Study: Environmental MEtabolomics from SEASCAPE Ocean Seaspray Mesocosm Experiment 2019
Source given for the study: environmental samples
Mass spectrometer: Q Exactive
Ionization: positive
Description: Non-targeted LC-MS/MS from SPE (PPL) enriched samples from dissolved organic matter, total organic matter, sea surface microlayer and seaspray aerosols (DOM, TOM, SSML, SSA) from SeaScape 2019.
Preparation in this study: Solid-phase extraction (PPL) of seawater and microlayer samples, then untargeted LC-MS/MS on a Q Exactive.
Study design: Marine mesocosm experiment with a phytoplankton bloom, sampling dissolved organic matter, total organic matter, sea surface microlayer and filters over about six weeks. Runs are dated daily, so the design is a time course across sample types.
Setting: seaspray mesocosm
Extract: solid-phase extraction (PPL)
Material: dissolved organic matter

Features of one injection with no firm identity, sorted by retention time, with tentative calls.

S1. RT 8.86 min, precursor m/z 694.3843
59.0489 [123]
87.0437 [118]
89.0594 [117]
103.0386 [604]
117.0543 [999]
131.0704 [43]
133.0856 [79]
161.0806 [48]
[M+NH4]+ of C29H56O17; best candidate, uncertain: COC(=O)COCCOCCOCCOCCOCCOCCOCCOCCOCCOCCOCCOCCOCC(=O)O. Likely class: Carboxylic acids and derivatives.
Peaks:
  161.0806 = C7H13O4+
  133.0856 = C6H13O3+
  131.0704 = C6H11O3+
  117.0543 = C5H9O3+
  103.0386 = C4H7O3+
  89.0594 = C4H9O2+
  87.0437 = C4H7O2+
  59.0489 = C3H7O+
Possible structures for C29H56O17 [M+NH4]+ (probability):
  COC(=O)COCCOCCOCCOCCOCCOCCOCCOCCOCCOCCOCCOCCOCC(=O)O 0.62
  not listed 0.38

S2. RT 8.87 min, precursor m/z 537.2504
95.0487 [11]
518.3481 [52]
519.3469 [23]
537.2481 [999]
Best ion formula, uncertain: C22H42NaO13+. Another ion of the same compound would help confirm this.

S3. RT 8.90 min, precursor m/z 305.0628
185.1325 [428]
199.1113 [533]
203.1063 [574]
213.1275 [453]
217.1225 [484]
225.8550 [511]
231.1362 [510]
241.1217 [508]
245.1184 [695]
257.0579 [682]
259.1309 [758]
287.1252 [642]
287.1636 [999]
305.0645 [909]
Composition C13H14NaO7+; not identified further. Another ion of the same compound would help confirm this.

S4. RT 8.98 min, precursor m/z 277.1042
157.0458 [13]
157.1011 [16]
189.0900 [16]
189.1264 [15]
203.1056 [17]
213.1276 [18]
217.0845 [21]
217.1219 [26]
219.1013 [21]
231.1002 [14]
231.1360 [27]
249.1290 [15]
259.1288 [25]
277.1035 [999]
Probably not a sample metabolite as such: calcium adduct ion, CaC13H21N2S+.

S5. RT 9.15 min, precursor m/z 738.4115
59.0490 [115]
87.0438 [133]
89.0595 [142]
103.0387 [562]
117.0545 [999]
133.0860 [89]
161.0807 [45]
[M+NH4]+ of C31H60O18; best candidate, uncertain: COC(=O)COCCOCCOCCOCCOCCOCCOCCOCCOCCOCCOCCOCCOCCOCC(=O)O. Likely class: Carboxylic acids and derivatives.
Peaks:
  161.0807 = C7H13O4+
  133.0860 = C6H13O3+
  117.0545 = C5H9O3+
  103.0387 = C4H7O3+
  89.0595 = C4H9O2+
  87.0438 = C4H7O2+
  59.0490 = C3H7O+
Possible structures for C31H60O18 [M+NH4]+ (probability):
  COC(=O)COCCOCCOCCOCCOCCOCCOCCOCCOCCOCCOCCOCCOCCOCC(=O)O 0.54
  not listed 0.46

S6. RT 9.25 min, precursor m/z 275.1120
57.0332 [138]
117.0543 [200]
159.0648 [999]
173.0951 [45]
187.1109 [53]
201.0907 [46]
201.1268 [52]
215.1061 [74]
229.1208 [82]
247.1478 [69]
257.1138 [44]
Best ion formula, uncertain: C12H19O7+.
Peaks:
  159.0648 = C7H11O4+ (C5H8O3 lost)
  117.0543 = C5H9O3+ (C7H10O4 lost)
  57.0332 = C3H5O+
Possible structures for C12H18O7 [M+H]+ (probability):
  2,3-diacetyloxypropyl 4-oxopentanoate, CC(=O)CCC(=O)OCC(COC(C)=O)OC(C)=O 0.09
  CC(=O)CCC(=O)OC(COC(C)=O)COC(C)=O (in silico) 0.08
  not listed 0.83

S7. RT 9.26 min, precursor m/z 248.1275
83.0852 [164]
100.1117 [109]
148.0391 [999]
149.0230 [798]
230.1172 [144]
Likely 2-(cyclohexylcarbamoyl)benzoic acid, O=C(O)c1ccccc1C(=O)NC1CCCCC1 (C14H17NO3, [M+H]+). Likely class: Benzene and substituted derivatives.
Peaks:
  230.1172 = C14H16NO2+ (H2O lost)
  149.0230 = C8H5O3+ (*C(=O)c1ccccc1C(=O)O)
  148.0391 = C8H6NO2+ (C6H12O lost)
  100.1117 = C6H14N+ (*NC1CCCCC1)
  83.0852 = C6H11+ (*C1CCCCC1)
Possible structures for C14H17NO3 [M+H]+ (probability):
  2-(cyclohexylcarbamoyl)benzoic acid, O=C(O)c1ccccc1C(=O)NC1CCCCC1 0.76
  not listed 0.24

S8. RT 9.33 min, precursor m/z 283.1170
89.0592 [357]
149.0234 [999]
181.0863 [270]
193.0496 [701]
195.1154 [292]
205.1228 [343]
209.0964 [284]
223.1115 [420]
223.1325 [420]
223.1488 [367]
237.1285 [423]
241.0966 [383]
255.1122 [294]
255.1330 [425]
Probably not a sample metabolite as such: calcium adduct ion, CaC9H22N3O3Na+.
